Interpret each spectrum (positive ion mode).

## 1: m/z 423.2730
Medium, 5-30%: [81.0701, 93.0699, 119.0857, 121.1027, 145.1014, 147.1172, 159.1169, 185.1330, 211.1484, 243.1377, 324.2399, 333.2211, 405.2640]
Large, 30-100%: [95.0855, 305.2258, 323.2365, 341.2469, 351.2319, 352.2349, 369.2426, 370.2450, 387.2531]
Losses from the precursor: H2O to 405.2640, 2 H2O to 387.2531, 3 H2O to 369.2426. By mass alone: 159.1169 C12H15+, 147.1172 C11H15+, 145.1014 C11H13+, 119.0857 C9H11+, 95.0855 C7H11+, 93.0699 C7H9+, 81.0701 C6H9+. RT 3.3 min.

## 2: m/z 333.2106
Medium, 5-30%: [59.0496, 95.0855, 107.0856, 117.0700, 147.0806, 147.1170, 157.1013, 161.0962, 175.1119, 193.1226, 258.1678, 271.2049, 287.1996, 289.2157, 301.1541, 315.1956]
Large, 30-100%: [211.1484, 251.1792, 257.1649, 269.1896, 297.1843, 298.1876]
By mass alone: 157.1013 C12H13+, 147.1170 C11H15+, 117.0700 C9H9+, 107.0856 C8H11+, 95.0855 C7H11+, 59.0496 C3H7O+. RT 3.4 min.

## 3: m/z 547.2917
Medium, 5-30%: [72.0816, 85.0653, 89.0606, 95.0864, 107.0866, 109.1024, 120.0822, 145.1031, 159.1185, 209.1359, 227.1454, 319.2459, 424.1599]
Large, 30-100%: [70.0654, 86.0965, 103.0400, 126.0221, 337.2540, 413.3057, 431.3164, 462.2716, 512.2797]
By mass alone: 107.0866 C8H11+, 103.0400 C4H7O3+, 95.0864 C7H11+, 89.0606 C4H9O2+, 86.0965 C5H12N+, 85.0653 C5H9O+, 72.0816 C4H10N+, 70.0654 C4H8N+. Commonly read as 89.0606 (polyethylene glycol unit), 86.0965 (leucine or isoleucine immonium), 70.0654 (proline immonium), though other structures fit. RT 3.4 min.

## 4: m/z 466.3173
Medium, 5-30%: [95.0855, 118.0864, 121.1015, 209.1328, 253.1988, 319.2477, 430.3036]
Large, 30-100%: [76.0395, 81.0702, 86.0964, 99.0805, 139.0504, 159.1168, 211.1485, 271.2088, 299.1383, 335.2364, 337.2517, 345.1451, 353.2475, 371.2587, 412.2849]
Ion formula probably C26H44NO6+. Likely class: Steroids and steroid derivatives. This scan alone may not settle the call. RT 3.5 min.
Annotated peaks: 81.0702: C6H9+ | 95.0855: C7H11+ | 99.0805: C6H11O+ | 121.1015: C9H13+ | 159.1168: C12H15+ | 209.1328: C16H17+ | 211.1485: C16H19+ | 299.1383: C14H21NO6+• | 319.2477: C17H35O5+ | 335.2364: C24H31O+ | 337.2517: C24H33O+ | 353.2475: C24H33O2+ | 371.2587: C24H35O3+ | 412.2849: C26H38NO3+

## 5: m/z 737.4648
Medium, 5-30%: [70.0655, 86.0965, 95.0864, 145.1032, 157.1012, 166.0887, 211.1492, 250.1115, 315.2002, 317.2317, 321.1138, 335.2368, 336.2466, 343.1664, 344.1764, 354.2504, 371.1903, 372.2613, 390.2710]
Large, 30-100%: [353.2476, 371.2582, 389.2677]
By mass alone: 157.1012 C12H13+, 95.0864 C7H11+, 86.0965 C5H12N+, 70.0655 C4H8N+. Commonly read as 86.0965 (leucine or isoleucine immonium), though other structures fit. RT 3.5 min.

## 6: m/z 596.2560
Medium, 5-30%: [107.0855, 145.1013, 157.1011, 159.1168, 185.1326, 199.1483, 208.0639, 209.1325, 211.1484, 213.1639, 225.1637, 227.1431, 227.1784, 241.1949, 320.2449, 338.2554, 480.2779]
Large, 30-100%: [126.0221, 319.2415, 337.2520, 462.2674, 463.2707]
[M+H]+ of C26H45NO10S2; a weak lead is 3-Sulfocholyltaurine, CC(CCC(=O)NCCS(=O)(=O)O)C1CCC2C3C(O)CC4CC(OS(=O)(=O)O)CCC4(C)C3CC(O)C12C or something close to it. RT 3.4 min.
Annotated peaks: 107.0855: C8H11+ | 126.0221: C2H8NO3S+ | 145.1013: C11H13+ | 157.1011: C12H13+ | 159.1168: C12H15+ | 185.1326: C14H17+ | 199.1483: C15H19+ | 208.0639: C7H14NO4S+ | 209.1325: C16H17+ | 211.1484: C16H19+ | 213.1639: C16H21+ | 225.1637: C17H21+ | 227.1431: C16H19O+ | 227.1784: C17H23+ | 241.1949: C18H25+ | 319.2415: C24H31+ | 337.2520: C24H33O+ | 462.2674: C22H40NO9+ | 480.2779: C22H42NO10+
Candidates for C26H45NO10S2 [M+H]+, with the chance of each: 3-Sulfocholyltaurine, CC(CCC(=O)NCCS(=O)(=O)O)C1CCC2C3C(O)CC4CC(OS(=O)(=O)O)CCC4(C)C3CC(O)C12C, p=0.40 | CC(CCC(=O)NCCS(=O)(=O)O)C1CCC2C3C(OS(=O)(=O)O)CC4CC(O)CCC4(C)C3CC(O)C12C, p=0.13 | CC(CCC(=O)NCCS(=O)(=O)O)C1CCC2C3C(OS(=O)(=O)O)C(O)C4CC(O)CCC4(C)C3CCC12C, p=0.06 | other, p=0.41

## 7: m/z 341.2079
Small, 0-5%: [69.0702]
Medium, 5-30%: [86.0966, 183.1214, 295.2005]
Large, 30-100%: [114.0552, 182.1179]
Ion C17H29N2O5+, likely [M+H]+ of C17H28N2O5; structure open. This scan alone may not settle the call. RT 3.5 min.
Annotated peaks: 69.0702: C5H9+ | 86.0966: C5H12N+ | 114.0552: C5H8NO2+ | 182.1179: C10H16NO2+ | 295.2005: C16H27N2O3+

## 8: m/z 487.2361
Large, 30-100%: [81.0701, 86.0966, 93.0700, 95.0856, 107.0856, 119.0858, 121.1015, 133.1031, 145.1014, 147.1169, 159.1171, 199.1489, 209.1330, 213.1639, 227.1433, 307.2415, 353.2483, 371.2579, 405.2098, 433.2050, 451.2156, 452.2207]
Losses from the precursor: 2 H2O to 451.2156, 3 H2O to 433.2050. By mass alone: 159.1171 C12H15+, 147.1169 C11H15+, 145.1014 C11H13+, 121.1015 C9H13+, 119.0858 C9H11+, 107.0856 C8H11+, 95.0856 C7H11+, 93.0700 C7H9+, 86.0966 C5H12N+, 81.0701 C6H9+. Commonly read as 86.0966 (leucine or isoleucine immonium), though other structures fit. RT 3.5 min.

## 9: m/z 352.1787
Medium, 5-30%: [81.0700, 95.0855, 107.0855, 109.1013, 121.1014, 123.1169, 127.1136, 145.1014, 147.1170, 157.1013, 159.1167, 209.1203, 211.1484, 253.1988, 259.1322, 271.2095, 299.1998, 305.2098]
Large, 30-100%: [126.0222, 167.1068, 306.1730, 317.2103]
Ion C15H30NO6S+, likely [M+H]+ of C15H29NO6S; structure open. RT 3.3 min.
Annotated peaks: 81.0700: C6H9+ | 95.0855: C7H11+ | 107.0855: C8H11+ | 109.1013: C8H13+ | 121.1014: C9H13+ | 123.1169: C9H15+ | 126.0222: C2H8NO3S+ | 145.1014: C11H13+ | 147.1170: C11H15+ | 157.1013: C12H13+ | 159.1167: C12H15+ | 167.1068: C10H15O2+ | 209.1203: C9H21O3S+ | 306.1730: C14H28NO4S+
Candidates for C15H29NO6S [M+H]+, with the chance of each: O=C(O)CCCCCCCCCCCC(=O)NCCS(=O)(=O)O (in silico), p=0.16 | other, p=0.84

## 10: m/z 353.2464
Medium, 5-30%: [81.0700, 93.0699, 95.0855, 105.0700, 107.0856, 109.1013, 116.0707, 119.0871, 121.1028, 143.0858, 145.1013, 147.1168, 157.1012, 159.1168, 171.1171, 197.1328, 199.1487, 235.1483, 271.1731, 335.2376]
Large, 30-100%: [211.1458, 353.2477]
Losses from the precursor: H2O to 335.2376. By mass alone: 171.1171 C13H15+, 159.1168 C12H15+, 157.1012 C12H13+, 147.1168 C11H15+, 145.1013 C11H13+, 143.0858 C11H11+, 116.0707 C5H10NO2+, 109.1013 C8H13+, 107.0856 C8H11+, 105.0700 C8H9+, 95.0855 C7H11+, 93.0699 C7H9+, 81.0700 C6H9+. RT 3.4 min.

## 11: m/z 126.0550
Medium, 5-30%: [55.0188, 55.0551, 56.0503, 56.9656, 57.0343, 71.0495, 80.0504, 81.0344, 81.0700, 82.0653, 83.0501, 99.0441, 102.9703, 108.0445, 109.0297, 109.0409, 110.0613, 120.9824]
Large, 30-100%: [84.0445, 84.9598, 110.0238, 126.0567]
Ion formula probably C6H8NO2+. RT 3.2 min.
Annotated peaks: 55.0188: C3H3O+ | 55.0551: C4H7+ | 56.0503: C3H6N+ | 57.0343: C3H5O+ | 71.0495: C4H7O+ | 80.0504: C5H6N+ | 81.0344: C5H5O+ | 82.0653: C5H8N+ | 83.0501: C5H7O+ | 84.0445: C4H6NO+ | 99.0441: C5H7O2+ | 108.0445: C6H6NO+ | 110.0238: C5H4NO2+

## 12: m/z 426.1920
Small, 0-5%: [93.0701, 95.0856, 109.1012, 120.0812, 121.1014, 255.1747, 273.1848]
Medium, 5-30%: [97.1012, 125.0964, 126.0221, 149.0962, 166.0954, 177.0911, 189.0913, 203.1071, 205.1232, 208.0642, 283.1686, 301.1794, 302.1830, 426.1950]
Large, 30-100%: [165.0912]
Ion C21H32NO6S+, likely [M+H]+ of C21H31NO6S; structure open. RT 3.4 min.
Annotated peaks: 93.0701: C7H9+ | 95.0856: C7H11+ | 97.1012: C7H13+ | 109.1012: C8H13+ | 120.0812: C8H10N+ | 121.1014: C9H13+ | 125.0964: C8H13O+ | 126.0221: C2H8NO3S+ | 149.0962: C10H13O+ | 165.0912: C10H13O2+ | 177.0911: C11H13O2+ | 189.0913: C12H13O2+ | 203.1071: C13H15O2+ | 205.1232: C13H17O2+ | 208.0642: C7H14NO4S+ | 255.1747: C18H23O+ | 273.1848: C18H25O2+ | 283.1686: C19H23O2+ | 301.1794: C19H25O3+ | 426.1950: precursor

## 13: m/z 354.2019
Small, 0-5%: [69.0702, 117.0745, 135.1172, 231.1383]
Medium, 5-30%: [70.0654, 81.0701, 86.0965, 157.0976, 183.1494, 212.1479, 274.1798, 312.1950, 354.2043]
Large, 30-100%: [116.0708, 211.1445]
Ion C17H28N3O5+, likely [M+H]+ of C17H27N3O5; structure open. RT 3.3 min.
Annotated peaks: 69.0702: C5H9+ | 70.0654: C4H8N+ | 81.0701: C6H9+ | 86.0965: C5H12N+ | 116.0708: C5H10NO2+ | 135.1172: C10H15+ | 157.0976: C7H13N2O2+ | 183.1494: C10H19N2O+ | 211.1445: C11H19N2O2+ | 231.1383: C15H19O2+ | 354.2043: precursor

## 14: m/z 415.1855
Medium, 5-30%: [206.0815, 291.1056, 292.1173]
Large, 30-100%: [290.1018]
Ion formula probably C22H27N2O6+. RT 3.3 min.
Annotated peaks: 206.0815: C11H12NO3+ | 290.1018: C15H16NO5+ | 292.1173: C15H18NO5+

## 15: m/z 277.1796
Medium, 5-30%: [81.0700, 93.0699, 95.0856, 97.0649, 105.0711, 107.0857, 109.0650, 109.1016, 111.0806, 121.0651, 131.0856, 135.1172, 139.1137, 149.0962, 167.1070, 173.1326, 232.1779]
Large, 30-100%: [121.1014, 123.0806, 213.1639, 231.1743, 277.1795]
[M+H]+ of C17H24O3; best candidate, uncertain: 13-Keto-8(14)-Podocarpen-18-oic acid, CC1(C(=O)O)CCCC2(C)C3CCC(=O)C=C3CCC12. RT 3.3 min.
Annotated peaks: 81.0700: C6H9+ | 93.0699: C7H9+ | 95.0856: C7H11+ | 97.0649: C6H9O+ | 105.0711: C8H9+ | 107.0857: C8H11+ | 109.0650: C7H9O+ | 109.1016: C8H13+ | 111.0806: C7H11O+ | 121.0651: C8H9O+ | 121.1014: C9H13+ | 123.0806: C8H11O+ | 131.0856: C10H11+ | 135.1172: C10H15+ | 149.0962: C10H13O+ | 167.1070: C10H15O2+ | 173.1326: C13H17+ | 213.1639: C16H21+ | 231.1743: C16H23O+ | 277.1795: precursor
Candidates for C17H24O3 [M+H]+, with the chance of each: 13-Keto-8(14)-Podocarpen-18-oic acid, CC1(C(=O)O)CCCC2(C)C3CCC(=O)C=C3CCC12, p=0.61 | CC1(C(=O)O)CCC2C(CCC3=CC(=O)CCC32C)C1, p=0.04 | CC(C)=C1CC(C)(C(=O)O)C23CCCC12CC(=O)CC3, p=0.03 | other, p=0.32

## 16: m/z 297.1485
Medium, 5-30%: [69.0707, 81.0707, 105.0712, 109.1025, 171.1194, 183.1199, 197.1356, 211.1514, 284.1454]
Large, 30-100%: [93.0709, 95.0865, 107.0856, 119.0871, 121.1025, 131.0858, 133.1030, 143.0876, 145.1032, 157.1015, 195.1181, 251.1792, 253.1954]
By mass alone: 157.1015 C12H13+, 131.0858 C10H11+, 107.0856 C8H11+, 95.0865 C7H11+, 93.0709 C7H9+, 81.0707 C6H9+, 69.0707 C5H9+. RT 3.5 min.

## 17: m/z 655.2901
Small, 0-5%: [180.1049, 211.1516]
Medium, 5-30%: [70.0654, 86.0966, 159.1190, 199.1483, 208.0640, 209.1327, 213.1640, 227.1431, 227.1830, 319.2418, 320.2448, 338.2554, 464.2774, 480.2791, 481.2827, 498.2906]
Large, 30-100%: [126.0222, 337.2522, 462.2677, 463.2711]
Ion C28H51N2O11S2+, likely [M+NH4]+ of C28H47NO11S2; structure open. RT 3.3 min.
Annotated peaks: 70.0654: C4H8N+ | 86.0966: C5H12N+ | 126.0222: C2H8NO3S+ | 180.1049: C7H18NO2S+ | 199.1483: C15H19+ | 208.0640: C7H14NO4S+ | 211.1516: C13H23S+ | 213.1640: C16H21+ | 227.1431: C16H19O+ | 227.1830: C14H27S+

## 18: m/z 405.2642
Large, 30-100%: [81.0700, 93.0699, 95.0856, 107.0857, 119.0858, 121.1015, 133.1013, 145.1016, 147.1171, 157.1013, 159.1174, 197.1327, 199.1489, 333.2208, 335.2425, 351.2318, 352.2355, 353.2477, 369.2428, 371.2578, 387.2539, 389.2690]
Losses from the precursor: H2O to 387.2539, 2 H2O to 369.2428, 3 H2O to 351.2318. By mass alone: 159.1174 C12H15+, 157.1013 C12H13+, 147.1171 C11H15+, 145.1016 C11H13+, 133.1013 C10H13+, 121.1015 C9H13+, 119.0858 C9H11+, 107.0857 C8H11+, 95.0856 C7H11+, 93.0699 C7H9+, 81.0700 C6H9+. RT 3.3 min.

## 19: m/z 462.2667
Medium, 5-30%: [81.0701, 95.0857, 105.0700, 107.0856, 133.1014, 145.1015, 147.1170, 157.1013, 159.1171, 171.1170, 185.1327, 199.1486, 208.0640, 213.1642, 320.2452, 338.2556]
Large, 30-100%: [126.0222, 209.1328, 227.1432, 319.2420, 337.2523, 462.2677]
Ion formula probably C26H40NO4S+. RT 3.5 min.
Annotated peaks: 81.0701: C6H9+ | 95.0857: C7H11+ | 105.0700: C8H9+ | 107.0856: C8H11+ | 126.0222: C2H8NO3S+ | 133.1014: C10H13+ | 145.1015: C11H13+ | 147.1170: C11H15+ | 157.1013: C12H13+ | 159.1171: C12H15+ | 171.1170: C13H15+ | 185.1327: C14H17+ | 199.1486: C15H19+ | 208.0640: C7H14NO4S+ | 209.1328: C16H17+ | 213.1642: C16H21+ | 227.1432: C16H19O+ | 319.2420: C24H31+ | 337.2523: C24H33O+ | 462.2677: precursor

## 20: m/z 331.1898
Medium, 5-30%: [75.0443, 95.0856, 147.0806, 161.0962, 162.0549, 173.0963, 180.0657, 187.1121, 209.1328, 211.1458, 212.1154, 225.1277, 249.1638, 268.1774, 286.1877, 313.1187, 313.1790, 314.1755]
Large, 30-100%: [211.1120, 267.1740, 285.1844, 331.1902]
[M+H]+ of C20H26O4; a weak lead is 15-Hydroxy-7-oxodehydroabietic acid, CC(C)(O)c1ccc2c(c1)C(=O)CC1C(C)(C(=O)O)CCCC21C or something close to it. RT 3.4 min.
Annotated peaks: 75.0443: C3H7O2+ | 95.0856: C7H11+ | 147.0806: C10H11O+ | 161.0962: C11H13O+ | 173.0963: C12H13O+ | 187.1121: C13H15O+ | 209.1328: C16H17+ | 211.1120: C15H15O+ | 225.1277: C16H17O+ | 249.1638: C19H21+ | 267.1740: C19H23O+ | 285.1844: C19H25O2+ | 313.1790: C20H25O3+ | 331.1902: precursor
Candidates for C20H26O4 [M+H]+, with the chance of each: 15-Hydroxy-7-oxodehydroabietic acid, CC(C)(O)c1ccc2c(c1)C(=O)CC1C(C)(C(=O)O)CCCC21C, p=0.24 | C=C(CO)c1ccc2c(c1)C(O)CC1C(C)(C(=O)O)CCCC21C, p=0.12 | other, p=0.64

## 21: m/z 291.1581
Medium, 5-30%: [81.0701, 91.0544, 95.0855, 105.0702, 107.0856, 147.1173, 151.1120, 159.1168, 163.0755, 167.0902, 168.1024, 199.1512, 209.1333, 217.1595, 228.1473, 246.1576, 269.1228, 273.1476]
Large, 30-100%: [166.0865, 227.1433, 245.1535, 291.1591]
Ion C17H23O4+, likely [M+H]+ of C17H22O4; structure open. RT 3.4 min.

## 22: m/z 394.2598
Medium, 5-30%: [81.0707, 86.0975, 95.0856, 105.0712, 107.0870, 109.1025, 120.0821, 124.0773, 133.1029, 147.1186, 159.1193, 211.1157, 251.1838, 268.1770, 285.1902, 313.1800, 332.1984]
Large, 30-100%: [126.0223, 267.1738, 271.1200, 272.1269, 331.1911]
The ion is C22H36NO5+. This scan alone may not settle the call. RT 3.3 min.

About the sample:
Species: Mus musculus
Acquired on: Q-Exactive
Preparation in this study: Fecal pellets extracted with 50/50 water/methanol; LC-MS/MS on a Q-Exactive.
Setting: On counter
Dose: 8 weeks
Medium: high-fat diet
Material: feces
Treatment: room air control
Time: collection 10
Genotype: LDLR knockout
Cage: 3
Latitude and longitude as deposited: 32.84 N, 117.26 W
Extract: 50/50 water/methanol
Dataset: Mouse Fecal Metabolites
